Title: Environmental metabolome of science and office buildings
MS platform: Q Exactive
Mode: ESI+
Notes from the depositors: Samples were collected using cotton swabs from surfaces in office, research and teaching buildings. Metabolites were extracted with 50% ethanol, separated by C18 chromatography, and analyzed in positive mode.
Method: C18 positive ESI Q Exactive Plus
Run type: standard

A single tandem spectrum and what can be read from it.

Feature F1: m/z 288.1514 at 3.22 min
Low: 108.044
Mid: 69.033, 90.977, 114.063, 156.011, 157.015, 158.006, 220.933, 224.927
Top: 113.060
Fragments with one fitting formula: 69.033 C4H5O+.
